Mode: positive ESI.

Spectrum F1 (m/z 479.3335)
55.054 <0.021> = C4H7+; 57.070 <0.040> = C4H9+; 67.054 <0.019> = C5H7+; 69.070 <0.075> = C5H9+; 71.085 <0.025> = C5H11+; 81.070 <0.040> = C6H9+; 83.085 <0.051> = C6H11+; 85.064 <0.010> = C5H9O+; 85.101 <0.019> = C6H13+; 95.085 <0.063> = C7H11+; 97.065 <0.016> = C6H9O+; 97.101 <0.038> = C7H13+; 99.044 <0.011> = C5H7O2+; 99.080 <0.010> = C6H11O+; 107.085 <0.020> = C8H11+; 109.065 <0.011> = C7H9O+; 109.101 <0.082> = C8H13+; 111.080 <0.013> = C7H11O+; 111.117 <0.026> = C8H15+; 113.059 <0.011> = C6H9O2+; 121.101 <0.020>; 123.080 <0.028>; 123.117 <0.048>; 125.132 <0.014> = C9H17+; 135.080 <0.011> = C9H11O+; 135.116 <0.016> = C10H15+; 137.096 <0.010> = C9H13O+; 137.132 <0.024> = C10H17+; 151.147 <0.021> = C11H19+; 177.163 <0.011> = C13H21+; 213.764 <0.010>; 324.325 <0.018>; 395.399 <0.018>; 419.276 <0.129> = C23H40NaO5+ (loss of C3H8O); 461.442 <0.040>; 479.334 <1.000> = C26H48NaO6+ precursor.
Result: Ion formula probably C26H48NaO6+. (p = 0.56). tR 7.1 min. Energy setting: 32.

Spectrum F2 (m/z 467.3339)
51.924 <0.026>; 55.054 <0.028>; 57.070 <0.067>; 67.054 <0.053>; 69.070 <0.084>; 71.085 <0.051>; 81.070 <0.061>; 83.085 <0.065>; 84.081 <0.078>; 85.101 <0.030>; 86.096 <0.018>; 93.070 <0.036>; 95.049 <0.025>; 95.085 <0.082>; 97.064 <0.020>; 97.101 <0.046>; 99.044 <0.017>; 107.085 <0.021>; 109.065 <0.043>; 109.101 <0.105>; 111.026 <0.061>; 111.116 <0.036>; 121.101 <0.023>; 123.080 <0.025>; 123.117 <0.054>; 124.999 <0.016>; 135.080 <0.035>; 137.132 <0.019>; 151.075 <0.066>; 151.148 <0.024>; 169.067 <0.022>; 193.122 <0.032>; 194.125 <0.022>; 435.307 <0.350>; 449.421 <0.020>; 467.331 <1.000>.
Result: Mass differences fit CH4O to 435.307. Low-mass fragments fit 151.148 C11H19+, 137.132 C10H17+, 111.116 C8H15+, 109.101 C8H13+, 107.085 C8H11+, 97.101 C7H13+, 95.085 C7H11+, 93.070 C7H9+, 86.096 C5H12N+, 85.101 C6H13+, 84.081 C5H10N+, 83.085 C6H11+, 81.070 C6H9+, 71.085 C5H11+, 69.070 C5H9+, 67.054 C5H7+, 57.070 C4H9+, 55.054 C4H7+. Often a marker: 84.081 (lysine or pipecolate immonium); isomers are possible. tR 7.1 min. Energy setting: 32.

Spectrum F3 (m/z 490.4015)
57.070 <0.015> = C4H9+; 60.081 <0.087> = C3H10N+; 69.070 <0.020> = C5H9+; 71.073 <0.033>; 81.070 <0.014> = C6H9+; 83.085 <0.015> = C6H11+; 86.096 <0.313> = C5H12N+; 95.085 <0.021> = C7H11+; 97.065 <0.015> = C6H9O+; 98.984 <0.021> = H4O4P+; 99.044 <0.014>; 109.101 <0.022> = C8H13+; 125.000 <0.322> = C2H6O4P+; 184.073 <0.172> = C5H15NO4P+; 455.335 <0.016>; 490.400 <1.000> = C27H57NO4P+ precursor.
Result: Ion formula probably C27H57NO4P+. (p = 0.85). tR 7.1 min. Energy setting: 32.
Structure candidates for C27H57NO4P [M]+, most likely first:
- CCCCCCCCCCCC=CCCCCCCCCCOP(=O)(O)OCC[N+](C)(C)C (14%)
- none of these (86%)

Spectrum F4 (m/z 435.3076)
55.054 <0.008> = C4H7+; 57.070 <0.010> = C4H9+; 67.054 <0.008> = C5H7+; 69.070 <0.021> = C5H9+; 71.086 <0.011> = C5H11+; 81.070 <0.016> = C6H9+; 83.085 <0.017> = C6H11+; 85.065 <0.007> = C5H9O+; 85.101 <0.006> = C6H13+; 93.070 <0.012> = C7H9+; 95.049 <0.012> = C6H7O+; 95.085 <0.030> = C7H11+; 97.064 <0.008> = C6H9O+; 97.101 <0.012> = C7H13+; 99.044 <0.007> = C5H7O2+; 105.070 <0.005> = C8H9+; 107.085 <0.011> = C8H11+; 109.065 <0.011> = C7H9O+; 109.101 <0.040> = C8H13+; 111.080 <0.007> = C7H11O+; 111.116 <0.008> = C8H15+; 119.085 <0.006> = C9H11+; 121.101 <0.008>; 123.080 <0.011>; 123.117 <0.019>; 133.101 <0.006> = C10H13+; 135.080 <0.023> = C9H11O+; 137.095 <0.006> = C9H13O+; 137.132 <0.007> = C10H17+; 151.148 <0.013> = C11H19+; 161.096 <0.020> = C11H13O+; 179.069 <0.006> = C10H11O3+; 179.106 <0.011> = C11H15O2+; 375.249 <0.005> = C21H36NaO4+ (loss of C3H8O); 399.324 <0.007>; 435.307 <1.000> = C24H44NaO5+ precursor.
Result: Ion C24H44NaO5+, likely [M+Na]+ of C24H44O5; structure open. Another ion of the same compound would help confirm this. (p = 0.82). tR 7.1 min. Energy setting: 32.

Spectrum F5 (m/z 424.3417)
109.065 <0.053> = C7H9O+; 123.080 <0.051>; 151.075 <1.000> = C9H11O2+.
Result: Ion C25H46NO4+, likely [M+NH4]+ of C25H42O4; structure open. (p = 0.86). tR 7.1 min. Energy setting: 32.

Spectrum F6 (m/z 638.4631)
57.070 <0.211> = C4H9+; 67.054 <0.161> = C5H7+; 69.070 <0.180> = C5H9+; 71.085 <0.112> = C5H11+; 79.054 <0.075> = C6H7+; 81.070 <0.324> = C6H9+; 83.049 <0.135> = C5H7O+; 83.085 <0.102> = C6H11+; 93.070 <0.078> = C7H9+; 95.049 <0.221> = C6H7O+; 95.085 <0.201> = C7H11+; 97.065 <0.081> = C6H9O+; 99.080 <0.155> = C6H11O+; 105.070 <0.079> = C8H9+; 107.085 <0.079> = C8H11+; 109.065 <0.228> = C7H9O+; 109.101 <1.000> = C8H13+; 121.101 <0.112>; 123.080 <0.109>; 123.116 <0.120>; 127.111 <0.233> = C8H15O+; 135.080 <0.076> = C9H11O+; 137.096 <0.124> = C9H13O+; 151.075 <0.132> = C9H11O2+; 161.096 <0.104> = C11H13O+; 184.073 <0.073>; 221.153 <0.107> = C14H21O2+; 223.052 <0.133>; 237.148 <0.088> = C14H21O3+; 239.236 <0.069> = C16H31O+; 399.362 <0.074> = C28H47O+; 453.122 <0.083>; 509.183 <0.149>; 565.246 <0.083>; 603.532 <0.087>; 621.312 <0.400>.
Result: Ion C36H64NO8+, likely [M+NH4]+ of C36H60O8; structure open. (p = 0.74). tR 7.1 min. Energy setting: 32.

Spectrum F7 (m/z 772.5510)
60.081 <0.044> = C3H10N+; 86.096 <0.194> = C5H12N+; 124.999 <0.112> = C2H6O4P+; 184.073 <1.000> = C5H15NO4P+; 754.532 <0.142> = C42H77NO8P+ (loss of H2O).
Result: Likely the lipid PC 34:3;O (C42H78NO9P, [M+H]+). (p = 0.86). tR 7.1 min. Energy setting: 32.

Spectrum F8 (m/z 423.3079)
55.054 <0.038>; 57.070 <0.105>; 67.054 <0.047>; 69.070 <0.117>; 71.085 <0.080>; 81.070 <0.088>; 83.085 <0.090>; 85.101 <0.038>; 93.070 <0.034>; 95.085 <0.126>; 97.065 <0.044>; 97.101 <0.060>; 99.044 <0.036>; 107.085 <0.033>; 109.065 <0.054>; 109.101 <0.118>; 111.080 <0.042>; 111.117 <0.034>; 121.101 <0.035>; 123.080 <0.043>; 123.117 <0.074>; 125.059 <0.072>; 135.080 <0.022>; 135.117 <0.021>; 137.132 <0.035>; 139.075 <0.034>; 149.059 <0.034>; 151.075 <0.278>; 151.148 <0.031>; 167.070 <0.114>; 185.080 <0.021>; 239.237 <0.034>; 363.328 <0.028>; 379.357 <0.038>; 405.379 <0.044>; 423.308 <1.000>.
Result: Ranked ion formulas (unconfirmed): C25H43O5+, score 0.43. Low-mass fragments fit 151.148 C11H19+, 137.132 C10H17+, 135.117 C10H15+, 111.117 C8H15+, 109.101 C8H13+, 107.085 C8H11+, 97.101 C7H13+, 95.085 C7H11+, 93.070 C7H9+, 85.101 C6H13+, 83.085 C6H11+, 81.070 C6H9+, 71.085 C5H11+, 69.070 C5H9+, 67.054 C5H7+, 57.070 C4H9+, 55.054 C4H7+. The spectrum may be mixed. tR 7.1 min. Energy setting: 32.

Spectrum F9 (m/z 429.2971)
57.070 <0.005> = C4H9+; 95.085 <0.007> = C7H11+; 109.101 <0.005> = C8H13+; 125.059 <0.005> = C7H9O2+; 151.075 <0.010> = C9H11O2+; 173.057 <0.018> = C9H10NaO2+; 239.237 <0.007> = C16H31O+ (loss of C9H11NaO3); 300.995 <0.008>; 429.296 <1.000> = C25H42NaO4+ precursor.
Result: Ion formula probably C25H42NaO4+. Another ion of the same compound would help confirm this. (p = 0.87). tR 7.1 min. Energy setting: 32.

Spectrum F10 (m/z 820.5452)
60.081 <0.043> = C3H10N+; 86.096 <0.227> = C5H12N+; 125.000 <0.118> = C2H6O4P+; 184.073 <1.000> = C5H15NO4P+; 802.538 <0.046> = C46H77NO8P+ (loss of H2O); 820.553 <0.238> = C46H79NO9P+ precursor.
Result: Likely the lipid PC 38:7;O (C46H78NO9P, [M+H]+). (p = 0.87). tR 7.1 min. Energy setting: 32.

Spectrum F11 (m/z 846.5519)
86.096 <0.199> = C5H12N+; 124.999 <0.116> = C2H6O4P+; 184.073 <1.000> = C5H15NO4P+; 828.553 <0.078>; 846.556 <0.148> = C44H81NO12P+ precursor.
Result: Tentatively the lipid PC 36:4;O4 (C44H80NO12P, [M+H]+). (p = 0.51). tR 7.1 min. Energy setting: 32.

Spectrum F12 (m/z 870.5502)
86.096 <0.233> = C5H12N+; 125.000 <0.128> = C2H6O4P+; 184.073 <1.000> = C5H15NO4P+; 870.550 <0.279> = C46H81NO12P+ precursor.
Result: Ion formula probably C46H81NO12P+. Class: Glycerophospholipids. (p = 0.76). tR 7.1 min. Energy setting: 32.
Structure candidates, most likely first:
- CCCCCC(O)C=CC1C(=O)CC(O)C1CCCCCCC(=O)OC(COC(=O)CCCCCCCCc1oc(CCC)c(C)c1C)COP(=O)(O)OCC[N+](C)(C)C as [M+H]+ (15%)
- CCCCCC(O)C=CC1C(=O)CC(O)C1CCCCCCC(=O)OCC(COP(=O)(O)OCC[N+](C)(C)C)OC(=O)CCCCCCCCc1oc(CCC)c(C)c1C as [M+H]+ (8%)
- CCC=CCC(C=CC1C2CC(OO2)C1CC=CCCCC(=O)OC(COC(=O)CCCCCCCC=CCCCCCCCC)COP(=O)([O-])OCC[N+](C)(C)C)OO as [M+H]+ (3%)
- none of these (74%)

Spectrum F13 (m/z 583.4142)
67.054 <0.124> = C5H7+; 69.070 <0.097> = C5H9+; 72.044 <0.056> = C3H6NO+; 81.070 <0.160> = C6H9+; 83.085 <0.076> = C6H11+; 95.085 <0.186> = C7H11+; 97.101 <0.042> = C7H13+; 102.037 <0.064> = C4H8NS+; 109.101 <0.121> = C8H13+; 123.116 <0.053>; 131.063 <0.040> = C5H11N2S+; 132.047 <0.089> = C5H10NOS+; 149.074 <0.215> = C5H13N2OS+; 261.126 <0.080>; 305.284 <0.046> = C21H37O+; 376.320 <0.151> = C24H42NO2+; 453.350 <1.000> = C26H49N2O2S+ (loss of C6H10O3); 454.352 <0.050>; 565.402 <0.359> = C32H57N2O4S+ (loss of H2O).
Result: Ion C32H59N2O5S+, likely [M+H]+ of C32H58N2O5S; structure open. (p = 0.87). tR 7.1 min. Energy setting: 32.

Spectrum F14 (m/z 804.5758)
60.081 <0.048> = C3H10N+; 86.096 <0.221> = C5H12N+; 125.000 <0.123> = C2H6O4P+; 184.073 <1.000> = C5H15NO4P+; 621.448 <0.054> = C33H66O8P+ (loss of C10H17NO2); 786.566 <0.071> = C43H81NO9P+ (loss of H2O).
Result: Ion formula probably C43H83NO10P+. (p = 0.63). tR 7.1 min. Energy setting: 32.

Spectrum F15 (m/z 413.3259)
55.054 <0.066> = C4H7+; 57.070 <0.361> = C4H9+; 59.049 <0.077> = C3H7O+; 67.054 <0.117> = C5H7+; 69.070 <0.154> = C5H9+; 71.049 <0.096> = C4H7O+; 71.085 <0.248> = C5H11+; 79.054 <0.126> = C6H7+; 81.033 <0.044> = C5H5O+; 81.070 <0.187> = C6H9+; 83.049 <0.334> = C5H7O+; 83.085 <0.162> = C6H11+; 85.101 <0.167> = C6H13+; 86.096 <0.045>; 87.044 <0.113> = C4H7O2+; 95.049 <0.238> = C6H7O+; 95.085 <0.273> = C7H11+; 97.065 <0.613> = C6H9O+; 97.101 <0.066> = C7H13+; 99.044 <0.076> = C5H7O2+; 109.101 <0.144> = C8H13+; 111.080 <0.096> = C7H11O+; 113.060 <0.057> = C6H9O2+; 123.117 <0.070>; 125.059 <0.986> = C7H9O2+; 137.132 <0.046> = C10H17+; 139.075 <0.065> = C8H11O2+; 157.086 <0.080> = C8H13O3+; 184.073 <0.222> = C9H12O4+•; 239.237 <0.482> = C16H31O+ (loss of C8H14O4); 299.257 <0.111> = C18H35O3+ (loss of C6H10O2); 363.289 <0.059> = C23H39O3+ (loss of CH6O2); 381.300 <0.044> = C23H41O4+ (loss of CH4O); 413.324 <1.000> = C24H45O5+ precursor.
Result: Ion formula probably C24H45O5+. (p = 0.53). tR 7.1 min. Energy setting: 32.

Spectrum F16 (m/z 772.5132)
60.081 <0.046> = C3H10N+; 86.096 <0.200> = C5H12N+; 125.000 <0.107> = C2H6O4P+; 184.073 <1.000> = C5H15NO4P+; 754.534 <0.131>.
Result: Ion formula probably C41H75NO10P+. (p = 0.66) The spectrum may be mixed. tR 7.1 min. Energy setting: 32.

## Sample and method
Sample origin: Mus musculus
Mass spectrometer: Thermo Q Exactive HF hybrid Orbitrap
Material: liver
Medium: standard chow diet
Data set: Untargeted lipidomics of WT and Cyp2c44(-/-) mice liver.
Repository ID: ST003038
